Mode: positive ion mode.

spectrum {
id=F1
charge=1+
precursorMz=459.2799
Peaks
#1 87.0447:0.073 [C4H7O2+]
#2 89.0602:1.000 [C4H9O2+ from *CCOCCO]
#3 133.0859:0.302 [C6H13O3+ from *CCOCCOCCO]
#4 135.0031:0.043
#5 264.2151:0.051
#6 303.3259:0.085
#7 399.0288:0.051
}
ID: Likely decaethylene glycol, OCCOCCOCCOCCOCCOCCOCCOCCOCCOCCO (C20H42O11, [M+H]+). tR 112 s.
Chance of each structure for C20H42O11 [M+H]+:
decaethylene glycol, OCCOCCOCCOCCOCCOCCOCCOCCOCCOCCO, p=0.89
not listed, p=0.11

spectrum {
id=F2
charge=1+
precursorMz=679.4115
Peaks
#1 73.0652:0.045 [C4H9O+]
#2 87.0445:0.218 [C4H7O2+]
#3 89.0601:1.000 [C4H9O2+ from *CCOCCO]
#4 133.0857:0.373 [C6H13O3+ from *CCOCCOCCO]
#5 177.1117:0.065 [C8H17O4+ from *CCOCCOCCOCCO]
#6 202.1901:0.045
#7 303.3123:0.064
#8 303.3462:0.059
}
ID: Likely HO-PEG15-OH, OCCOCCOCCOCCOCCOCCOCCOCCOCCOCCOCCOCCOCCOCCOCCO (C30H62O16, [M+H]+). tR 145 s.
Chance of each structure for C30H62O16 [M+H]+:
HO-PEG15-OH, OCCOCCOCCOCCOCCOCCOCCOCCOCCOCCOCCOCCOCCOCCOCCO, p=0.85
not listed, p=0.15

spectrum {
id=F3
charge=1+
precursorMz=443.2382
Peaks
#1 67.0547:0.043 [C5H7+]
#2 69.0339:0.070 [C4H5O+]
#3 82.0654:0.074 [C5H8N+]
#4 88.0761:0.050 [C4H10NO+]
#5 95.0495:0.735 [C6H7O+]
#6 100.0758:0.077 [C5H10NO+]
#7 110.0603:0.189 [C6H8NO+]
#8 111.0440:0.088 [C6H7O2+]
#9 113.0598:0.114 [C6H9O2+]
#10 114.0913:0.059 [C6H12NO+]
#11 132.1019:0.310 [C6H14NO2+]
#12 154.0498:0.049 [C7H8NO3+]
#13 156.0651:0.054 [C7H10NO3+]
#14 158.1173:0.287 [C8H16NO2+]
#15 176.0702:0.056 [C10H10NO2+]
#16 176.1280:1.000 [C8H18NO3+]
#17 190.0855:0.082 [C11H12NO2+]
#18 218.2533:0.094
}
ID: Best ion formula, uncertain: C21H35N2O8+. Another ion of the same compound would help confirm this. tR 17 s.

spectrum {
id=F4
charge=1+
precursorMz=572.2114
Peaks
#1 58.0657:0.079 [C3H8N+]
#2 72.0815:0.065 [C4H10N+]
#3 74.0605:0.128 [C3H8NO+]
#4 86.0602:0.115 [C4H8NO+]
#5 100.0761:0.474 [C5H10NO+]
#6 118.0862:0.266 [C5H12NO2+]
#7 132.1018:0.125 [C6H14NO2+]
#8 144.1017:0.466 [C7H14NO2+]
#9 162.1121:0.143 [C7H16NO3+]
#10 303.3447:0.068
#11 320.0679:0.223 [C19H12O5+•]
#12 321.0748:0.087
#13 321.1129:0.071 [C20H17O4+]
#14 334.0827:1.000
#15 335.0902:0.161
#16 349.1065:0.997 [C21H17O5+]
#17 361.0707:0.196
#18 393.0969:0.343 [C22H17O7+]
}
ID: C29H34NO11+; most likely C29H33NO11 as [M+H]+. No structure assigned. tR 205 s.

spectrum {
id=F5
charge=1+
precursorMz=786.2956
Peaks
#1 67.0547:0.144 [C5H7+]
#2 69.0341:0.434 [C4H5O+]
#3 71.0497:0.088 [C4H7O+]
#4 84.0812:0.107 [C5H10N+]
#5 88.0760:0.365 [C4H10NO+]
#6 95.0494:0.479 [C6H7O+]
#7 100.0760:0.133 [C5H10NO+]
#8 113.0599:0.571 [C6H9O2+]
#9 132.1018:0.703 [C6H14NO2+]
#10 158.1174:0.417 [C8H16NO2+]
#11 176.1279:0.131 [C8H18NO3+]
#12 219.0286:0.183 [C11H7O5+]
#13 219.0543:0.094
#14 334.0822:0.132
#15 337.0696:0.092
#16 349.1033:0.182
#17 361.0698:0.689
#18 389.0648:1.000
}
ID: C39H48NO16+; most likely C39H47NO16 as [M+H]+. No structure assigned. Class: Anthracyclines. tR 218 s.

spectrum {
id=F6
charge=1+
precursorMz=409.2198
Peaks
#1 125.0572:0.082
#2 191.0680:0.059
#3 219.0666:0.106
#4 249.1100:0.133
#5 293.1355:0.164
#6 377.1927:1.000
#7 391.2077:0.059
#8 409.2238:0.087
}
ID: C20H34NaO7+; most likely C20H34O7 as [M+Na]+. No structure assigned. tR 158 s.

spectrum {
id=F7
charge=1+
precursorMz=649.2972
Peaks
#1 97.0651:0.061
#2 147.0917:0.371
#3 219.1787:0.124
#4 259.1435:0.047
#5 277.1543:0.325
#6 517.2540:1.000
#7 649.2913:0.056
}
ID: Small ions: 147.0917 C9H11N2+, 97.0651 C6H9O+. tR 143 s.

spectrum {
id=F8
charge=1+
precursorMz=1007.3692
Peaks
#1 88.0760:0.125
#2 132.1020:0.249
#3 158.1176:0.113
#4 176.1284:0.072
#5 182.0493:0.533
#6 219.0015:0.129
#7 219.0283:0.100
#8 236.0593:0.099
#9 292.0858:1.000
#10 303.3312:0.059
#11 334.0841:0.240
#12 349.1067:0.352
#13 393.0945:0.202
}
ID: Small ions: 158.1176 C8H16NO2+, 132.1020 C6H14NO2+, 88.0760 C4H10NO+. tR 252 s.

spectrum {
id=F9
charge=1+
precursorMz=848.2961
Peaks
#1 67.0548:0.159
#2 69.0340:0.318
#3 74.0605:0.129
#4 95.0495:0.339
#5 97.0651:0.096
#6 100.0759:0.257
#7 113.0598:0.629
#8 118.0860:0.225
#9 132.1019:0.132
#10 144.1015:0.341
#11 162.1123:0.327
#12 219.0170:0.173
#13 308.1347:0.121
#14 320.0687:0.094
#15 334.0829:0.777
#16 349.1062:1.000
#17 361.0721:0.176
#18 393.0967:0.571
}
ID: Small ions: 162.1123 C7H16NO3+, 132.1019 C6H14NO2+, 118.0860 C5H12NO2+, 113.0598 C6H9O2+, 100.0759 C5H10NO+, 97.0651 C6H9O+, 95.0495 C6H7O+, 74.0605 C3H8NO+, 69.0340 C4H5O+, 67.0548 C5H7+. tR 233 s.

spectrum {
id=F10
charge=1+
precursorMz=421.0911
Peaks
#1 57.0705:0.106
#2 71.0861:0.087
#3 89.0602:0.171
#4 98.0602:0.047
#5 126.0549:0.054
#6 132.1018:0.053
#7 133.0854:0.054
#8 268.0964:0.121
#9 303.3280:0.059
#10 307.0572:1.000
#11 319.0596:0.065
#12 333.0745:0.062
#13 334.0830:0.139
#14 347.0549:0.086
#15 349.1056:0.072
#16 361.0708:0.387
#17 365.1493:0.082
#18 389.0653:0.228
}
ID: C23H17O8+; most likely C23H16O8 as [M+H]+. No structure assigned. tR 209 s.

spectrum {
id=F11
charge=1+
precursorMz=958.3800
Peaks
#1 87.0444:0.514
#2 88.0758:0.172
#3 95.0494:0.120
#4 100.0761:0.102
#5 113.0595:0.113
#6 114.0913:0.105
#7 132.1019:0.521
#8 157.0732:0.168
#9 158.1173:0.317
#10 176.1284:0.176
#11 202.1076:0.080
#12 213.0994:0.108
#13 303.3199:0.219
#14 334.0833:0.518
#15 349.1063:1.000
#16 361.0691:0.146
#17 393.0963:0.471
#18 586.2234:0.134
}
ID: Small ions: 158.1173 C8H16NO2+, 132.1019 C6H14NO2+, 114.0913 C6H12NO+, 113.0595 C6H9O2+, 100.0761 C5H10NO+, 95.0494 C6H7O+, 88.0758 C4H10NO+, 87.0444 C4H7O2+. tR 240 s.

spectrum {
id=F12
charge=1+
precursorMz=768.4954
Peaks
#1 87.0444:0.084 [C4H7O2+]
#2 89.0602:1.000 [C4H9O2+]
#3 133.0857:0.442 [C6H13O3+]
#4 177.1112:0.087
#5 219.0797:0.283
#6 303.3250:0.126
#7 342.7272:0.060
#8 489.2463:0.061
#9 597.7848:0.060
}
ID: C34H74NO17+; most likely C34H70O17 as [M+NH4]+. No structure assigned. Class: Organooxygen compounds. tR 149 s.
Chance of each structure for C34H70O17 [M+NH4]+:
CCOCCOCCOCCOCCOCCOCCOCCOCCOCCOCCOCCOCCOCCOCCOCCOCCO (in silico), p=0.14
not listed, p=0.86

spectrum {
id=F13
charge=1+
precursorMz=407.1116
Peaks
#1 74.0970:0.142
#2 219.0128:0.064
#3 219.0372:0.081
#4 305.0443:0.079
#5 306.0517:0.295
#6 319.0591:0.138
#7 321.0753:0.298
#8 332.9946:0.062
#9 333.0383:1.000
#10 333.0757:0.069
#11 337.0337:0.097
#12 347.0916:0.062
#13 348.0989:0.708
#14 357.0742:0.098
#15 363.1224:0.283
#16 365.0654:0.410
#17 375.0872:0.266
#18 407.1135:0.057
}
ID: Neutral losses: CH4O to 375.0872, C3H6 to 365.0654, CO2 to 363.1224. Candidate ion formulas, none certain: C15H23N2O9S+, score 0.66. If C15H23N2O9S+: main product ions: 375.0872 C14H19N2O8S+, 365.0654 C12H17N2O9S+, 363.1224 C14H23N2O7S+, 347.0916 C13H19N2O7S+, 337.0337 C10H13N2O9S+, 333.0757 C12H17N2O7S+, 333.0383 C11H13N2O8S+, 321.0753 C11H17N2O7S+, 319.0591 C11H15N2O7S+, 305.0443 C10H13N2O7S+, 74.0970 C4H12N+. tR 236 s.

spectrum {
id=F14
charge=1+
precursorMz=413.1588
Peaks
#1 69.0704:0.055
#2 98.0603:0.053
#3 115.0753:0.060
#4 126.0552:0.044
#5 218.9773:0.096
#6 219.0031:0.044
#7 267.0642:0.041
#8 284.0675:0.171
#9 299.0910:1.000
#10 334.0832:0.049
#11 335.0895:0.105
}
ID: Small ions: 115.0753 C6H11O2+, 98.0603 C5H8NO+, 69.0704 C5H9+. tR 254 s.

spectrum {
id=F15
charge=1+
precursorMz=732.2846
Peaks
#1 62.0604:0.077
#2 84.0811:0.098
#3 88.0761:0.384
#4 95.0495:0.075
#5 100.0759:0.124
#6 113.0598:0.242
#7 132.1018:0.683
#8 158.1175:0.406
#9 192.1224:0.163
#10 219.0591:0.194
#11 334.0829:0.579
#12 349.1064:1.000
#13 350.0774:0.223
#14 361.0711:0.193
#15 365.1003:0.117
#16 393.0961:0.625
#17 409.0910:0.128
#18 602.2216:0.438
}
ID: C36H46NO15+; most likely C36H45NO15 as [M+H]+. No structure assigned. tR 205 s.

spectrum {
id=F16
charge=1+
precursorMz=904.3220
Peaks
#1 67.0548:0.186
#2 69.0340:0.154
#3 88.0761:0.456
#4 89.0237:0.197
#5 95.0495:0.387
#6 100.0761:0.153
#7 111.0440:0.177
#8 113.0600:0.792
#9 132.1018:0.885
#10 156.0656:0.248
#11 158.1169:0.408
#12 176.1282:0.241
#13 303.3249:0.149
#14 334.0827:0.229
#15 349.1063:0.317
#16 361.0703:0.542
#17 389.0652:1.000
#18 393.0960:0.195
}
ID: Small ions: 156.0656 C7H10NO3+, 132.1018 C6H14NO2+, 113.0600 C6H9O2+, 111.0440 C6H7O2+, 100.0761 C5H10NO+, 95.0495 C6H7O+, 89.0237 C3H5O3+, 88.0761 C4H10NO+, 69.0340 C4H5O+. tR 218 s.

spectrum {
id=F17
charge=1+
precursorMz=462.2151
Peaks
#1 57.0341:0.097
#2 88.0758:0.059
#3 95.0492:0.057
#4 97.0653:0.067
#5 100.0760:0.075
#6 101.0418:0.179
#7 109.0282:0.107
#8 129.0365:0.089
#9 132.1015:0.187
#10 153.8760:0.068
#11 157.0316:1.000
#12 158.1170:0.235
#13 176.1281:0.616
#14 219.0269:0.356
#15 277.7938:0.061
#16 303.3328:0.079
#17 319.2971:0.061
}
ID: Small ions: 109.0282 C6H5O2+, 100.0760 C5H10NO+, 97.0653 C6H9O+, 95.0492 C6H7O+, 88.0758 C4H10NO+. Candidate ion formulas, none certain: C21H36NO8S+, score 0.31. tR 19 s.

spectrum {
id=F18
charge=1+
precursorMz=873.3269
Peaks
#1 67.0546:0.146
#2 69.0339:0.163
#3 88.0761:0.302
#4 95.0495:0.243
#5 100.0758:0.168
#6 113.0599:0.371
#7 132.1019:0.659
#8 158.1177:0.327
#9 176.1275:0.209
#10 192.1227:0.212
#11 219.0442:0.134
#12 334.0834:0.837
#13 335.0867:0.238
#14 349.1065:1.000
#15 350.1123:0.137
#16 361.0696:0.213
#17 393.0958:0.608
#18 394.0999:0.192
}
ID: Small ions: 158.1177 C8H16NO2+, 132.1019 C6H14NO2+, 113.0599 C6H9O2+, 100.0758 C5H10NO+, 95.0495 C6H7O+, 88.0761 C4H10NO+, 69.0339 C4H5O+, 67.0546 C5H7+. tR 224 s.

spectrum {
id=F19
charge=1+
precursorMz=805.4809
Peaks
#1 70.0657:0.197 [C4H8N+]
#2 85.0764:0.550 [C4H9N2+]
#3 100.0397:0.125 [C4H6NO2+]
#4 129.0663:0.138 [C5H9N2O2+]
#5 139.1228:1.000 [C8H15N2+]
#6 141.0658:0.235 [C6H9N2O2+]
#7 161.0921:0.587 [C6H13N2O3+]
#8 179.1185:0.157 [C10H15N2O+]
#9 219.0081:0.173
#10 219.0340:0.152
#11 225.1342:0.118
#12 235.1687:0.219 [C15H23O2+]
#13 353.1924:0.119 [C14H29N2O8+]
#14 364.2487:0.281 [C21H34NO4+]
#15 442.2402:0.647
#16 448.3164:0.198
#17 476.3129:0.132
#18 787.4716:0.182 [C39H63N8O9+ (loss of H2O)]
}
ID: C39H65N8O10+; most likely C39H64N8O10 as [M+H]+. No structure assigned. tR 235 s.

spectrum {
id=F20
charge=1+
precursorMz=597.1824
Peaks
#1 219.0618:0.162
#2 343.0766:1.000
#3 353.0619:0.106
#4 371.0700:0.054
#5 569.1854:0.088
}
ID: Candidate ion formulas, none certain: C28H29N4O11+, score 0.10. tR 123 s.

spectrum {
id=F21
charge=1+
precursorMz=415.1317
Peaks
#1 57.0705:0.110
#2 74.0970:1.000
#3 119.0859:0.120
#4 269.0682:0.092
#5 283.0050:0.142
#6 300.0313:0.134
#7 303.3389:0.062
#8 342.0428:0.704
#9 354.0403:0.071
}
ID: Small ions: 119.0859 C9H11+, 74.0970 C4H12N+. tR 171 s.

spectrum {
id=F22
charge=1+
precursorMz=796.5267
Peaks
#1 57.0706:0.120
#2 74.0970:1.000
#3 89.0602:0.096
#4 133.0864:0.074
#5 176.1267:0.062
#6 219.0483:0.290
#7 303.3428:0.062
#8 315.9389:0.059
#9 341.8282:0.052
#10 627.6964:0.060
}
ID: Small ions: 133.0864 C6H13O3+, 89.0602 C4H9O2+, 74.0970 C4H12N+. tR 150 s.

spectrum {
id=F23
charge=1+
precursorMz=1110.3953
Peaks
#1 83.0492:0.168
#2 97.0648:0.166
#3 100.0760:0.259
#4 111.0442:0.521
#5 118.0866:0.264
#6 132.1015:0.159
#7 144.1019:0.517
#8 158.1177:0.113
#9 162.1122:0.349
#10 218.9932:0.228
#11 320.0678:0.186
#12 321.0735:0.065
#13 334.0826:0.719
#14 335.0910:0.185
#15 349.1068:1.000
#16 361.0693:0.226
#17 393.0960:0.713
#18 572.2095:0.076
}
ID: Small ions: 162.1122 C7H16NO3+, 158.1177 C8H16NO2+, 144.1019 C7H14NO2+, 118.0866 C5H12NO2+, 111.0442 C6H7O2+, 100.0760 C5H10NO+, 97.0648 C6H9O+, 83.0492 C5H7O+. tR 235 s.

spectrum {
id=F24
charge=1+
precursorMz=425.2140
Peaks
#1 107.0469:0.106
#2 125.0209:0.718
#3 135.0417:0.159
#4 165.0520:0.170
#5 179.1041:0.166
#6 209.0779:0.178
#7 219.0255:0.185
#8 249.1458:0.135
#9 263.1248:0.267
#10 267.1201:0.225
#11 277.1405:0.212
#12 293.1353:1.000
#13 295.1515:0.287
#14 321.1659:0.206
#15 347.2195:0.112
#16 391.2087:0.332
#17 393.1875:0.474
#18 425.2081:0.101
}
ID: No annotation. tR 196 s.

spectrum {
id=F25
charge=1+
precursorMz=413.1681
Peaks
#1 58.9424:0.054
#2 74.0970:0.093 [C4H12N+]
#3 89.8840:0.048
#4 219.0761:0.330 [C11H11N2O3+]
#5 271.0592:0.060
#6 303.3232:0.097
#7 307.0596:0.072
#8 335.0901:0.578
#9 413.1676:1.000 [C20H26N2NaO6+ (precursor)]
}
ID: C20H26N2NaO6+; most likely C20H26N2O6 as [M+Na]+. No structure assigned. Another ion of the same compound would help confirm this. tR 186 s.

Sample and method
Organism or sample type: Streptomyces sp.
Acquired on: Q Exactive HF
Method: high mass range acquisition
Dataset: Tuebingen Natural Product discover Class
Tags: Natural compounds, Streptomyces
Accession: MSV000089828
